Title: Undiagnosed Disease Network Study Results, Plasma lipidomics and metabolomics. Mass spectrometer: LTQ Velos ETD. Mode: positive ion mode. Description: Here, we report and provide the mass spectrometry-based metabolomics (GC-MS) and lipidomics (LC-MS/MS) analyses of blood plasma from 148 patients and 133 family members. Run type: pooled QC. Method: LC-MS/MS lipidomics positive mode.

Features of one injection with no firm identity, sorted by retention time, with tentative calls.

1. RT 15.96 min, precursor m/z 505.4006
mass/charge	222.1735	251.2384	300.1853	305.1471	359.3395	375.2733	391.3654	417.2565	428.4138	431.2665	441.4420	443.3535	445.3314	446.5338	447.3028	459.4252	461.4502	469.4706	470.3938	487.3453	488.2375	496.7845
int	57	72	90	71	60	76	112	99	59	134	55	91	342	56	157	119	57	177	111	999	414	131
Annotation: Best ion formula, uncertain: C30H53N2O4+. A better scan would help confirm this.

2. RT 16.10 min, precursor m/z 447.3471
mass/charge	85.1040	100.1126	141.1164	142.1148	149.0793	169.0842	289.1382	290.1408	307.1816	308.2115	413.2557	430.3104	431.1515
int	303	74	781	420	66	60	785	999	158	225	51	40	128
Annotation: Best ion formula, uncertain: C28H47O4+. A better scan would help confirm this. Much of the strong signal is not assigned to this ion.

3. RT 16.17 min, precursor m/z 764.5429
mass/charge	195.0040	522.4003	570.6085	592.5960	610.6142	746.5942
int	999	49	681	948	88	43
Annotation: Best ion formula, uncertain: C40H79NO10P+. A better scan would help confirm this.

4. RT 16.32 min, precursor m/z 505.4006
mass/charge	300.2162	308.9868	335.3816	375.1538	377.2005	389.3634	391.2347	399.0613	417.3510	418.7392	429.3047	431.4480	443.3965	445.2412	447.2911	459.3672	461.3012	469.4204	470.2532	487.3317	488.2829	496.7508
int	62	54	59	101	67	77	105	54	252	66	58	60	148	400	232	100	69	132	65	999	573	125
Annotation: Best ion formula, uncertain: C30H53N2O4+. A better scan would help confirm this.

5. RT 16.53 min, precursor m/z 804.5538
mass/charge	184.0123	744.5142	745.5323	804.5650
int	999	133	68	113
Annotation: Best ion formula, uncertain: C46H79NO8P+. A better scan would help confirm this.

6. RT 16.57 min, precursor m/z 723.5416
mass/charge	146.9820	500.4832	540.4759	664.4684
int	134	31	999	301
annotation	C2H5NaO4P+	-	-	C36H68NNaO6P+
Annotation: A weak lead: SM 34:2;O2, C39H77N2O6P, [M+Na]+.

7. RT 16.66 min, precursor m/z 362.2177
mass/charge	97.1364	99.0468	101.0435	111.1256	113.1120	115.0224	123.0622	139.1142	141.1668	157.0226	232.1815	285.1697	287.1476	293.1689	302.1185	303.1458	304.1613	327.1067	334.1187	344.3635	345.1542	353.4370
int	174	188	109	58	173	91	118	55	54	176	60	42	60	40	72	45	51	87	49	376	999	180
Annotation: Composition C17H32NO7+; not identified further. A better scan would help confirm this.

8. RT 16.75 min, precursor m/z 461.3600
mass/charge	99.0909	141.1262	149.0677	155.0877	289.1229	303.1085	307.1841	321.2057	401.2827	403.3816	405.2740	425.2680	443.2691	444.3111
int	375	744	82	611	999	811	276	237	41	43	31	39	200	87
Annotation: Best ion formula, uncertain: C29H49O4+. A better scan would help confirm this. Much of the strong signal is not assigned to this ion.

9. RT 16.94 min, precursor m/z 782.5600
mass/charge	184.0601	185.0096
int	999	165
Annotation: A weak lead: PC 36:5, C44H78NO8P, [M+H]+. The selected precursor is its M+2 isotope peak.

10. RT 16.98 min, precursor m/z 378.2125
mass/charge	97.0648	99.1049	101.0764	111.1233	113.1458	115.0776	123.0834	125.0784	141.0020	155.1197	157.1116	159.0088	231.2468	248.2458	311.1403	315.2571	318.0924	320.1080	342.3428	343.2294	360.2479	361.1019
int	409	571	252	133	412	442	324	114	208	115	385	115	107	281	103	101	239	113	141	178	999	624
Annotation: Low-mass fragments fit 97.0648 C6H9O+.

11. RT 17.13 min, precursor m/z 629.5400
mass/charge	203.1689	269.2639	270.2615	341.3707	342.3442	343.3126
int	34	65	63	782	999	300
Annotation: Best ion formula, uncertain: C41H71O4+. The selected precursor is its M+2 isotope peak.

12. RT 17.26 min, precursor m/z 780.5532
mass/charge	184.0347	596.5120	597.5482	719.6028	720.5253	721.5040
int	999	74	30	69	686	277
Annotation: Composition C44H79NO8P+; not identified further. A better scan would help confirm this.

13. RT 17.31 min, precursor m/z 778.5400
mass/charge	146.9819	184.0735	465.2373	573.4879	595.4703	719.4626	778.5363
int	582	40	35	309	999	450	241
annotation	C2H5NaO4P+	-	-	-	-	C39H69NaO8P+	C42H78NNaO8P+ (precursor)
Annotation: Best ion formula, uncertain: C42H78NNaO8P+. Likely class: Glycerophospholipids.

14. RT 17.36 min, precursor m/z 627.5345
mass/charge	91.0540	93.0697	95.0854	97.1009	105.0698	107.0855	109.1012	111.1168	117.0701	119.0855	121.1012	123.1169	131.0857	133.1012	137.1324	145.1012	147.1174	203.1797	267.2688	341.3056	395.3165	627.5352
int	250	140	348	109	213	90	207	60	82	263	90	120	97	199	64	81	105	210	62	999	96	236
annotation	C7H7+	C7H9+	C7H11+	C7H13+	C8H9+	C8H11+	C8H13+	C8H15+	C9H9+	C9H11+	C9H13+	C9H15+	C10H11+	C10H13+	C10H17+	C11H13+	C11H15+	C15H23+	C18H35O+	C21H41O3+	C24H43O4+	C41H71O4+ (precursor)
Annotation: Best ion formula, uncertain: C41H71O4+.

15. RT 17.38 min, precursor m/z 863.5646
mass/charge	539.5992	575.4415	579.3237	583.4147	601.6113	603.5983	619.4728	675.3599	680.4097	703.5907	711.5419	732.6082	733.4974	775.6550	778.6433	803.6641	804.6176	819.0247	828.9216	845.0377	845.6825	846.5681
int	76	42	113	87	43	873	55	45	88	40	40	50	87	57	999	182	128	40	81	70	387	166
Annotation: Best ion formula, uncertain: C45H84O13P+. A better scan would help confirm this. Much of the strong signal is not assigned to this ion.

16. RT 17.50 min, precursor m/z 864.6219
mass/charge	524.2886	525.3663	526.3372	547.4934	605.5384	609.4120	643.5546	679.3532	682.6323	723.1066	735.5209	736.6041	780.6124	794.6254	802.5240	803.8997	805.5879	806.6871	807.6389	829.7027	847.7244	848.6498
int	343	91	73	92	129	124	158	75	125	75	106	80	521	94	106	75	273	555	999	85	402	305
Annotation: Best ion formula, uncertain: C46H90NO11S+. A better scan would help confirm this.

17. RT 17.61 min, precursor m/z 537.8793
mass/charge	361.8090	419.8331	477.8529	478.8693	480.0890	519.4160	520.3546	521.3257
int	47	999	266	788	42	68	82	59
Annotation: Likely inorganic or metal-containing ion.

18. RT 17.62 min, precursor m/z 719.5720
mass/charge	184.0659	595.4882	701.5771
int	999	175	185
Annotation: Best ion formula, uncertain: C39H80N2O7P+. A better scan would help confirm this.

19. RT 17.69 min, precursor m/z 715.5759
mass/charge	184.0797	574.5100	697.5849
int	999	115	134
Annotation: Best ion formula, uncertain: C40H80N2O6P+. A better scan would help confirm this. Much of the strong signal is not assigned to this ion.

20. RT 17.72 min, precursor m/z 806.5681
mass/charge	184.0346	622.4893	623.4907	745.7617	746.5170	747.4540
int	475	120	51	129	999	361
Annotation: Best ion formula, uncertain: C46H81NO8P+. A better scan would help confirm this.

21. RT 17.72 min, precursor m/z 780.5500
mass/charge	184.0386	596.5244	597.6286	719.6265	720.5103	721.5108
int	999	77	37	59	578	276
annotation	C11H6NO2+	C36H70NO5+	-	-	C42H73O7P+•	-
Annotation: Ion C44H79NO8P+, likely [M+H]+ of C44H78NO8P; structure open. Likely class: Glycerophospholipids.

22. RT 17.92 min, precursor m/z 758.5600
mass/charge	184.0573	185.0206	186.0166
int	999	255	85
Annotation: Ranked ion formulas (unconfirmed): C42H82NO6P2+, score 0.22.
